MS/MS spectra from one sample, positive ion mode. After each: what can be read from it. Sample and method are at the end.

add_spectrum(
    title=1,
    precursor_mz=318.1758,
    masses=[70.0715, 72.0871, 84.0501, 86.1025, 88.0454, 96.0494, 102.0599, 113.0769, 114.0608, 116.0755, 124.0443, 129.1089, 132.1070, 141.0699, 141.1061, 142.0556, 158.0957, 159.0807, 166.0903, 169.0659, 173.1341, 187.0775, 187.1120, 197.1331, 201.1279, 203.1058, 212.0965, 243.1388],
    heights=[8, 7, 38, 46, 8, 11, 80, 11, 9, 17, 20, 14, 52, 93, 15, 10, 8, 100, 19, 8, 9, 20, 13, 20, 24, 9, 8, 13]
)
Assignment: Unassigned. Retention 2.3 min.

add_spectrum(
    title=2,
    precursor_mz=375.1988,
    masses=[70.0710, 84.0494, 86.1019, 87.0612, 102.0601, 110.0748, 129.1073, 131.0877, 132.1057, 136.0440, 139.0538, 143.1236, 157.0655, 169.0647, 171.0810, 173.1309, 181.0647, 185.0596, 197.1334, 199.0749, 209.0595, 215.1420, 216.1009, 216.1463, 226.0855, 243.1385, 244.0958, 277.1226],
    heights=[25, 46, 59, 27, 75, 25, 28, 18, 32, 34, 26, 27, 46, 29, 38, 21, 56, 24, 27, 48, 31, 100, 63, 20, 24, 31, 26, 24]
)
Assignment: Likely calcium adduct ion: CaC16H34N3O2Cl+. Retention 2.5 min.

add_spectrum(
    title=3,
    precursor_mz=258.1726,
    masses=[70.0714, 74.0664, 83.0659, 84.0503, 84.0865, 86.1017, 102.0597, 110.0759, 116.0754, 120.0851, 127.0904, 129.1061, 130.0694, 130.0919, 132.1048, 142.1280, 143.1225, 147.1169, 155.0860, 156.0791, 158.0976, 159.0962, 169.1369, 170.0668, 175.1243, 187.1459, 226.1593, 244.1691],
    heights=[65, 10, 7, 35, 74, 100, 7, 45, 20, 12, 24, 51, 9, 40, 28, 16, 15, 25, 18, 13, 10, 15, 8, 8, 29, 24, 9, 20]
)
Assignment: Not annotated. Retention 2.5 min.

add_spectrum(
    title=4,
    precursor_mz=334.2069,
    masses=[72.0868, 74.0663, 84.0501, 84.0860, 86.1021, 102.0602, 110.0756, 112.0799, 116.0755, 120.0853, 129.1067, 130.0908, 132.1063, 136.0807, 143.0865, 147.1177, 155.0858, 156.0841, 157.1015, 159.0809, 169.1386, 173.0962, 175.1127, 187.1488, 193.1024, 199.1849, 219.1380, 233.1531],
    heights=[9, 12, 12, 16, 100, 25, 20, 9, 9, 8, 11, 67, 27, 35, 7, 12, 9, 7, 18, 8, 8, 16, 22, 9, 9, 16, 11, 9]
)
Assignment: Unknown. Retention 2.7 min.

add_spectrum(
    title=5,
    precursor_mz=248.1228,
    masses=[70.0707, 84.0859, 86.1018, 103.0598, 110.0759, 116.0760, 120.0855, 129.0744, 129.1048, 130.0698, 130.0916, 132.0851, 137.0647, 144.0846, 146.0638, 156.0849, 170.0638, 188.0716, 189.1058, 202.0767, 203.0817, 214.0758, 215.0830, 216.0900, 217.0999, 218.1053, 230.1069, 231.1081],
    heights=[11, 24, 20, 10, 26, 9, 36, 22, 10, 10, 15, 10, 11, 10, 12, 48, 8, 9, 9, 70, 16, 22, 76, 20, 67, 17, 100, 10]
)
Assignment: Reads as metal adduct ion. Retention 2.7 min.

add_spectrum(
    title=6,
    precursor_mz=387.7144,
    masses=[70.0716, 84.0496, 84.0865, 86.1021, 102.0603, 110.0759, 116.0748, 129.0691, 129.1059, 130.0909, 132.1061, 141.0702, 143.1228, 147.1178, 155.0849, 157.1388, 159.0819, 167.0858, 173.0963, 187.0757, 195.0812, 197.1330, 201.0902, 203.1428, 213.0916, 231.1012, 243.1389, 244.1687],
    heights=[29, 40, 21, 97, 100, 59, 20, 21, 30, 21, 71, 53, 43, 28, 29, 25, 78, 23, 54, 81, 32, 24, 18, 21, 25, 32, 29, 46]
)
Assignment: Unknown. Retention 2.7 min.

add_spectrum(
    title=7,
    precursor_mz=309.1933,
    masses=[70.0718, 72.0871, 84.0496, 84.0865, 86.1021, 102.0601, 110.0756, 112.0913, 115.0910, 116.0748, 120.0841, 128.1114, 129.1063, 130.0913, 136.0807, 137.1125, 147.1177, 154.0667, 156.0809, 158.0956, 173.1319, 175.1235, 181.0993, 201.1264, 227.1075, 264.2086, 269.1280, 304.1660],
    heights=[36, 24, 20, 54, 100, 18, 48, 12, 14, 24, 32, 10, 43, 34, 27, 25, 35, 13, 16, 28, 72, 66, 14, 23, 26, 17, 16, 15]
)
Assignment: Best ion formula, uncertain: C15H25N4O3+. This scan alone may not settle the call. Some main peaks are unassigned, so the spectrum may be mixed. Retention 2.8 min.

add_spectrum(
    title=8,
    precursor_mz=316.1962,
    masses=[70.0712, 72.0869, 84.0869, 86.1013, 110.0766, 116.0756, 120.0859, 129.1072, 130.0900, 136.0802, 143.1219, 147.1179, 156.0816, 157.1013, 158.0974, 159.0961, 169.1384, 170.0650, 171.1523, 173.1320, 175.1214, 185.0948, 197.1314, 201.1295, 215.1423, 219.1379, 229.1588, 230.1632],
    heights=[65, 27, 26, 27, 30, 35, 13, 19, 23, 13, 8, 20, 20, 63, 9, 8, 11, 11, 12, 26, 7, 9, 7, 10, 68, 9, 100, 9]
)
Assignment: Not annotated. Retention 2.8 min.

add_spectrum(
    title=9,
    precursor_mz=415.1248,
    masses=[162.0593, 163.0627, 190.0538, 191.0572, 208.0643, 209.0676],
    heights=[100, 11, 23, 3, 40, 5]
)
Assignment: Candidate ion formulas, none certain: C14H27N2O8S2+ (100% of fragment height). Retention 2.9 min.

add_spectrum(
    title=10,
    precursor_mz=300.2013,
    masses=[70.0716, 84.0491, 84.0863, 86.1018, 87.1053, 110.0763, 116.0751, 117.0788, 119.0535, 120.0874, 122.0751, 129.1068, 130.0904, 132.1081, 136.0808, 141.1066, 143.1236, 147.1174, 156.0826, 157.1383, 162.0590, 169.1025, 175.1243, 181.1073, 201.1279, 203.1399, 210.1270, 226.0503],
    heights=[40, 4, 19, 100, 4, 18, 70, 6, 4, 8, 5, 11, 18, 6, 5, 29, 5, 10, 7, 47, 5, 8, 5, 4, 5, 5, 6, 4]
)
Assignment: Unknown. Retention 2.9 min.

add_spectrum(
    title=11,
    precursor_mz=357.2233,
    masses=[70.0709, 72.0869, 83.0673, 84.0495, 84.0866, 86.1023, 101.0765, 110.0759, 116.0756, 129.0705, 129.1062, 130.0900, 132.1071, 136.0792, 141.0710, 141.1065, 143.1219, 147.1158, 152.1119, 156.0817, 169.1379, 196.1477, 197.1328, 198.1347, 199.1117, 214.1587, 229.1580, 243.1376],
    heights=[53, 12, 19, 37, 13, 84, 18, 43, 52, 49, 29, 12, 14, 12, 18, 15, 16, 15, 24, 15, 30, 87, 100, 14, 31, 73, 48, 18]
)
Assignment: Unknown. Retention 2.9 min.

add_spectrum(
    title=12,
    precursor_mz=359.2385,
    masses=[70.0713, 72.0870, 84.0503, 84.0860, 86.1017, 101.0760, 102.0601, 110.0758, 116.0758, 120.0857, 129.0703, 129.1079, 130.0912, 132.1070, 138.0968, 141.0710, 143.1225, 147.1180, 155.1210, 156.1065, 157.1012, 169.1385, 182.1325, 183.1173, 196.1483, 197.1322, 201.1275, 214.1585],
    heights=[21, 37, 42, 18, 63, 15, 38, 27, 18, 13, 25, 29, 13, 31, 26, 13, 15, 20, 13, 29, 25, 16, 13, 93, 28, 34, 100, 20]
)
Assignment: No confident match or formula. Retention 3.0 min.

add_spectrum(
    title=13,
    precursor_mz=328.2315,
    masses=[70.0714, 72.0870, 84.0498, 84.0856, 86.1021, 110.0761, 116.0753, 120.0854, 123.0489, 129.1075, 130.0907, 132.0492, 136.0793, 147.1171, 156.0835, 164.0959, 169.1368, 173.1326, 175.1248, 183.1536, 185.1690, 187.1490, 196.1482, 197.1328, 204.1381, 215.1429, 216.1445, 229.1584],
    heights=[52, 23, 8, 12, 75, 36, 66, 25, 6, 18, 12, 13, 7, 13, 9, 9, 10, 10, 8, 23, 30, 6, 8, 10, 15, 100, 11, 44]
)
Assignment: Best ion formula, uncertain: C14H34NO7+. The call may need more than this one scan. Some main peaks are unassigned, so the spectrum may be mixed. Retention 3.1 min.

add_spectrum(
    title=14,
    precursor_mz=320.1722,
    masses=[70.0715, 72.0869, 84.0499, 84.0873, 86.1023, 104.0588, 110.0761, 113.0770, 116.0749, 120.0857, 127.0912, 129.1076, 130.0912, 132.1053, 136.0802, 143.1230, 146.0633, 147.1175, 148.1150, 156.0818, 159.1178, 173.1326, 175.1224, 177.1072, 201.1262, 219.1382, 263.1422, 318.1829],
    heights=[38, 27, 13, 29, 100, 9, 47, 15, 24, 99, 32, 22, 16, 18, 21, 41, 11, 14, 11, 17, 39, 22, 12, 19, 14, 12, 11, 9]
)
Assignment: Unknown. Retention 3.1 min.

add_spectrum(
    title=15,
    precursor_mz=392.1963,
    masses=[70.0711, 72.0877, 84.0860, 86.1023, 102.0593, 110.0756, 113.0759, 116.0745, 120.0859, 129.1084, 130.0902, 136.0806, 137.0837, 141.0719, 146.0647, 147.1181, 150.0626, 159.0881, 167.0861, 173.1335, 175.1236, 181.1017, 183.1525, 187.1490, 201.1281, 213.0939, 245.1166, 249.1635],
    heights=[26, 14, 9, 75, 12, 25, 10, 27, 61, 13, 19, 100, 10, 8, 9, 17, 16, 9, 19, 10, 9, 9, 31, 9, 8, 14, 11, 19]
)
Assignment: Unknown. Retention 3.1 min.

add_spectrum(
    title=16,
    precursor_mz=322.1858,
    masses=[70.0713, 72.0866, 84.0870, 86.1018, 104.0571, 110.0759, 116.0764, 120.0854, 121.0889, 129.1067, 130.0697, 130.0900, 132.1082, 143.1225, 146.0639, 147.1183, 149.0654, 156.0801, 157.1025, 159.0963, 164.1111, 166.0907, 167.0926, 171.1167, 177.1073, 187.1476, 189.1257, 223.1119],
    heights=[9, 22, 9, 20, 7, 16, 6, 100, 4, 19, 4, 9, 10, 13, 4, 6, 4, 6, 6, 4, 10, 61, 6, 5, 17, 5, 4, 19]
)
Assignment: No confident match or formula. Retention 3.2 min.

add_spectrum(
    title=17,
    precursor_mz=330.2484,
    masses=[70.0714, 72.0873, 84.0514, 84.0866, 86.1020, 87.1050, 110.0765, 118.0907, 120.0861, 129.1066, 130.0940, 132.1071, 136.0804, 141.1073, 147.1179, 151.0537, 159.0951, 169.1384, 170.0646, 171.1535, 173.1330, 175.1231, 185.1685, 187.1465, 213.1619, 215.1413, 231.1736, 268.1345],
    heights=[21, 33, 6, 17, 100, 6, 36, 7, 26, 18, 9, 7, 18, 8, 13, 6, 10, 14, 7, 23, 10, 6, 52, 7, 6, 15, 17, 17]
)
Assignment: Unassigned. Retention 3.3 min.

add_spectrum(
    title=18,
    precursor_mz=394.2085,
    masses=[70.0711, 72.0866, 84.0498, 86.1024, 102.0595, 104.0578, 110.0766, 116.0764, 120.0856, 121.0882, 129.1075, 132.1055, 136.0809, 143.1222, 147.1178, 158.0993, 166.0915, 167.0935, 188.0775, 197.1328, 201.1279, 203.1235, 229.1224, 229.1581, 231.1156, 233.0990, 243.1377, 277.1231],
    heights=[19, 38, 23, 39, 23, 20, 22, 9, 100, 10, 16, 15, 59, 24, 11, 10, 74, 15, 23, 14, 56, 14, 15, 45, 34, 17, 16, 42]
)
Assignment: Not annotated. Retention 3.3 min.

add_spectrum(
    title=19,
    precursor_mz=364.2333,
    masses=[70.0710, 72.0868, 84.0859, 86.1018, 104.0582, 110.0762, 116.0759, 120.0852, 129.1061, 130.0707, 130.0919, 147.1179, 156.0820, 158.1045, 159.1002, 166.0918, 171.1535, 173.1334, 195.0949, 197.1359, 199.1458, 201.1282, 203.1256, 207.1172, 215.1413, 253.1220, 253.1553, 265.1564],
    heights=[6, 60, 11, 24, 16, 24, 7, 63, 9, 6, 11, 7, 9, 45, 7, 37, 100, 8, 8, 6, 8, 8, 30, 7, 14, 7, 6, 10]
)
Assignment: Unknown. Retention 3.5 min.

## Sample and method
Organism: Mus musculus
MS platform: impact
Infection phase: pre
Method: LC-MS C18 positive ESI, maXis Impact
Extract: 50% methanol
Material: feces
Treatment: uninfected control
Latitude and longitude as deposited: 32.84 N, 117.26 W
Time: day 0 post-infection
Health: healthy
Tags: Chagas, fecal, Trypanosoma cruzi
